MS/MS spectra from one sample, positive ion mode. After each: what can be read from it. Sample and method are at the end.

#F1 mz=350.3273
85.1035 9
89.0576 13
90.0612 7
99.1188 13
107.0681 11
111.0834 12
133.0877 9
135.1046 10
139.0731 8
151.0966 100 C6H15O4+ loss of C13H29N
152.0986 16
152.1238 11
153.1947 5
173.0978 10
175.1097 7
245.2444 9
247.9541 3
254.3113 5
263.2492 10
271.2648 10 C17H35O2+ loss of C2H9NO2
272.2595 13 C16H34NO2+ loss of C3H10O2
285.2560 8
309.1992 9
311.2738 6
312.2636 6
313.2797 8
315.3203 6
331.2897 10
332.9598 11
333.2982 83 C19H41O4+ loss of NH3
334.3060 17
334.7032 4
335.0306 4
335.2308 9
335.3144 19
336.3273 8
Assignment: Ion formula probably C19H44NO4+. Retention time: 7.3 min.
Possible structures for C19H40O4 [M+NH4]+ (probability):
2-[2-(2-tridecoxyethoxy)ethoxy]ethanol, CCCCCCCCCCCCCOCCOCCOCCO: 42%
2-[2-(2-tridecan-2-yloxyethoxy)ethoxy]ethanol, CCCCCCCCCCCC(C)OCCOCCOCCO: 7%
none of these: 51%

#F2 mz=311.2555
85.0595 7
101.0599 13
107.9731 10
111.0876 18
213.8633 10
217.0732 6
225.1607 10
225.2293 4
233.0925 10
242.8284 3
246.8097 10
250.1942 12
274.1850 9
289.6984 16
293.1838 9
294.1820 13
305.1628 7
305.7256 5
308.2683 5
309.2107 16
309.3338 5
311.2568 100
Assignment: Composition C17H36NaO3+; not identified further. Another ion of the same compound would help confirm this. Retention time: 7.3 min.

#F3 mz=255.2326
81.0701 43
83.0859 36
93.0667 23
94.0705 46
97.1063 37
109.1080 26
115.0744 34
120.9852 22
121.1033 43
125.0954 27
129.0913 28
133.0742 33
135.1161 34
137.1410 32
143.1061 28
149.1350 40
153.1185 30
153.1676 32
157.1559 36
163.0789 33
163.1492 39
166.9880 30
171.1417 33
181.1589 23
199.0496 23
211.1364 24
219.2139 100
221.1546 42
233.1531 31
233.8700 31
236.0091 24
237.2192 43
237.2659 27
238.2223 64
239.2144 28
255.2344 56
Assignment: Low-mass fragments fit 83.0859 C6H11+, 81.0701 C6H9+. Retention time: 7.4 min.

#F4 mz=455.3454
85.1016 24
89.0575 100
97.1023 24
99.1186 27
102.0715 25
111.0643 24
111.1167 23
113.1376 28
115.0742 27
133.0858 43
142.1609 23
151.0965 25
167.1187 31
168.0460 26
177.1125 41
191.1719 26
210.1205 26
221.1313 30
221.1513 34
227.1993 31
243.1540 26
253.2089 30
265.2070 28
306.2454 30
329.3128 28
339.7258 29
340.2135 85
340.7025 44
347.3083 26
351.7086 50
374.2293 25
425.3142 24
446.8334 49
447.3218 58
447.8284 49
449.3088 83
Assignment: Low-mass fragments fit 167.1187 C9H15N2O+, 111.1167 C8H15+, 97.1023 C7H13+, 85.1016 C6H13+. Retention time: 7.4 min.

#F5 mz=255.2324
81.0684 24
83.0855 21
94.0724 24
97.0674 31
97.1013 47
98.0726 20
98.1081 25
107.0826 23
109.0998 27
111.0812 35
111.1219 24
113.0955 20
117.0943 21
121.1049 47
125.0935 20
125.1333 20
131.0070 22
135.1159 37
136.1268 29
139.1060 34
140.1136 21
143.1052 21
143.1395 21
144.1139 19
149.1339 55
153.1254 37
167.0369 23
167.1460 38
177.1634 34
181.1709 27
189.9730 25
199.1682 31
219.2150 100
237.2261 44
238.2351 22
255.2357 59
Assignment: Neutral losses: C4H8 to 199.1682. Low-mass fragments fit 125.1333 C9H17+, 97.1013 C7H13+, 83.0855 C6H11+. Retention time: 7.4 min.

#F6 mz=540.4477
87.0413 4
89.0588 23
97.1009 4 C7H13+
111.1198 3
113.1356 3
115.1448 3
117.0897 3
127.1500 4
133.0861 42
133.1133 5
134.0903 4
139.1434 3
141.1637 3
158.0579 3
161.1170 3
177.1130 24
178.1152 4
195.2146 3
201.1333 3
221.1405 7
239.1493 4 C10H23O6+
241.2562 6
259.1177 3
283.1790 3
284.1727 3
285.2763 10 C18H37O2+
286.2736 3
327.2048 20
328.1952 5 C13H30NO8+
329.3005 4
330.3024 4
523.4214 87 C28H59O8+ loss of NH3
524.4262 20
525.4351 9
525.4984 3
540.4473 100 precursor
Assignment: C28H62NO8+; most likely C28H58O8 as [M+NH4]+. No structure assigned. Likely class: Organooxygen compounds. Retention time: 7.6 min.
Possible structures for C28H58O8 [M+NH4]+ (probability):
CCCCCCCCCCCCCCOCCOCCOCCOCCOCCOCCOCCO: 52%
none of these: 48%

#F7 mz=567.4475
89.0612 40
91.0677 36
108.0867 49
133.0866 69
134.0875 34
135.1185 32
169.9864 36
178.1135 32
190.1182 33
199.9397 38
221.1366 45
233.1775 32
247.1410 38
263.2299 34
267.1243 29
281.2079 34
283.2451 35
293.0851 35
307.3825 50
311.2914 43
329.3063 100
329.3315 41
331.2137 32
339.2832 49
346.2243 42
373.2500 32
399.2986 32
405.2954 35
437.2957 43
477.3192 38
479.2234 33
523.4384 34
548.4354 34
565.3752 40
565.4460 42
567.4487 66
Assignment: Ion formula probably C30H63O9+. This scan alone may not settle the call. Much of the strong signal is not assigned to this ion. Retention time: 7.6 min.

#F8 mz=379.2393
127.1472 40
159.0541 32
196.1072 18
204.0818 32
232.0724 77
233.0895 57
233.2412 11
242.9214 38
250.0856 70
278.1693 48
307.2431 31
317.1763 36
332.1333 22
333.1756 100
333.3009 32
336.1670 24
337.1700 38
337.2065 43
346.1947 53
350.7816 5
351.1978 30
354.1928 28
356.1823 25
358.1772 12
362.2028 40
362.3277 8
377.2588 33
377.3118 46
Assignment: Ion formula probably C24H31N2O2+. Retention time: 7.6 min.

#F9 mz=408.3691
85.1015 4 C6H13+
89.0589 21
90.0648 5
99.1146 4
113.1355 4
127.1436 3
133.0864 19
141.1621 3
151.0981 4
152.1750 4
177.1112 6
185.1402 6
195.1228 38 C8H19O5+
196.1257 3
196.1765 4
197.2222 3
220.2181 3
236.9319 4
241.2568 3
257.2486 3
280.1350 4
285.2859 5
294.6829 4
304.0763 3
329.2967 3
330.1828 3
337.8998 3
352.9922 4
355.2592 3
374.9680 4
377.2503 4
390.0644 4
390.8736 4
391.3419 100 C22H47O5+ loss of NH3
392.3480 29
393.3559 7
Assignment: [M+NH4]+ of C22H46O5; a weak lead is 2-[2-[2-(2-tetradecoxyethoxy)ethoxy]ethoxy]ethanol, CCCCCCCCCCCCCCOCCOCCOCCOCCO or something close to it. Likely class: Organooxygen compounds. Retention time: 7.6 min.
Possible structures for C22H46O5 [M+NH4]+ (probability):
2-[2-[2-(2-tetradecoxyethoxy)ethoxy]ethoxy]ethanol, CCCCCCCCCCCCCCOCCOCCOCCOCCO: 58%
none of these: 42%

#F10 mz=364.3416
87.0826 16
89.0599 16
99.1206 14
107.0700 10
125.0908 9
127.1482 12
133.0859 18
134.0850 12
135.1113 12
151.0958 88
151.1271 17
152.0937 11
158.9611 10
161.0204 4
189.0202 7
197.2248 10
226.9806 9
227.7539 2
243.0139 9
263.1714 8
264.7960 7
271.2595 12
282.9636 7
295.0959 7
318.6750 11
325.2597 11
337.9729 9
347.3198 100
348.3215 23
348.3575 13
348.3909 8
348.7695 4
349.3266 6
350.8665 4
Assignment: Ion formula probably C20H46NO4+. This scan alone may not settle the call. Retention time: 7.6 min.

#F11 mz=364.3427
82.9478 11
85.1017 9 C6H13+
89.0602 26
99.1148 9
113.1330 8 C8H17+
115.1107 7 C7H15O+
123.0714 7
128.1489 8
133.0886 22
141.1664 10
142.1659 7
151.0964 89 C6H15O4+
152.1067 13
155.1769 5
156.1815 6
176.1503 7
179.0911 6
193.9584 5
198.0356 7
215.1706 9
223.7935 7
226.8761 6
226.9450 7
241.2387 8
259.2745 9
285.2829 9
303.2592 6
346.8311 7
347.3134 100 C20H43O4+ loss of NH3
347.3519 9
348.3158 16
348.3544 10
349.3243 7
359.7968 5
362.3541 8
364.3429 6 precursor
Assignment: C20H46NO4+; most likely C20H42O4 as [M+NH4]+. No structure assigned. Retention time: 7.7 min.
Possible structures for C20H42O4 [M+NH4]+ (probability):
2-[2-(2-tetradecoxyethoxy)ethoxy]ethanol, CCCCCCCCCCCCCCOCCOCCOCCO: 45%
none of these: 55%

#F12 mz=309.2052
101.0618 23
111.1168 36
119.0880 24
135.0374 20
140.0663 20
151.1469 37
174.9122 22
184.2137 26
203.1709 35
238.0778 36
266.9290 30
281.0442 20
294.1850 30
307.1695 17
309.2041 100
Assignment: Ion formula probably C16H30NaO4+. Another ion of the same compound would help confirm this. Much of the strong signal is not assigned to this ion. Retention time: 7.7 min.

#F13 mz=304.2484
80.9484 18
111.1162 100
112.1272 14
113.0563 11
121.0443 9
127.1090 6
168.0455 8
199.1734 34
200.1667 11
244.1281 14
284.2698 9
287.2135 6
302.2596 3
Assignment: Ion formula probably C16H34NO4+. Retention time: 7.7 min.

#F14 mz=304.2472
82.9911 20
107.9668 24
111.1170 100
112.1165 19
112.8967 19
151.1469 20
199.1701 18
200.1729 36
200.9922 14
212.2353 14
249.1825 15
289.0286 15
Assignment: Ion formula probably C16H34NO4+. This scan alone may not settle the call. Retention time: 7.7 min.

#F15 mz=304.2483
107.9719 16
111.1160 100 C8H15+ loss of C8H19NO4
112.1233 16
113.0932 15
145.1296 20
199.1707 23 C12H23O2+ loss of C4H11NO2
200.1671 20
234.9014 11
287.2299 12
289.2710 15
290.2769 7
Assignment: Ion formula probably C16H34NO4+. Retention time: 7.8 min.
Possible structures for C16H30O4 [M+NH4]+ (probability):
2,2,4-Trimethyl-1,3-pentadienol diisobutyrate, CC(C)C(=O)OCC(C)(C)C(OC(=O)C(C)C)C(C)C: 47%
2,4,4-trimethylpentane-1,3-diyl bis(2-methylpropanoate), CC(C)C(=O)OCC(C)C(OC(=O)C(C)C)C(C)(C)C: 4%
none of these: 49%

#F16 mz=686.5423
87.0424 3
87.0605 2
89.0604 10 C4H9O2+
97.1031 4
99.1189 2
111.1191 5
117.0897 4 C6H13O2+
125.1280 3
127.1445 2
133.0859 27 C6H13O3+
133.1102 4
141.1665 3
153.1629 2 C11H21+
155.1793 3 C11H23+
175.0950 4 C8H15O4+
177.1127 11 C8H17O4+
178.1151 4
201.1673 3
209.0849 2
211.2426 4 C15H31+
221.1417 5
239.1562 2
299.2988 4
342.9587 2
343.3289 3
353.2434 2
459.2850 4
460.2955 2
487.3610 2
559.2708 2
616.2001 2
669.5071 15
670.5206 7
671.5212 3
684.4606 2
686.5423 100 precursor
Assignment: [M+NH4]+ of C35H72O11; a weak lead is CCCCCCCCCCCCCCCOCCOCCOCCOCCOCCOCCOCCOCCOCCOCCO or something close to it. Retention time: 7.8 min.
Possible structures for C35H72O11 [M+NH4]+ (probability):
CCCCCCCCCCCCCCCOCCOCCOCCOCCOCCOCCOCCOCCOCCOCCO: 51%
CCCCCCCCOCCOCCOCCOCCOCCOCCOCCOCCOCCOCCOCCCCCCC: 6%
none of these: 43%

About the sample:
Organism or sample type: Homo sapiens
Mass spectrometer: maXis
Sample metadata: treatment: no beauty products; method: C18 positive ESI, maXis Q-TOF; time: week 3.5; clinical group: healthy; material: skin swab, Foot
Study: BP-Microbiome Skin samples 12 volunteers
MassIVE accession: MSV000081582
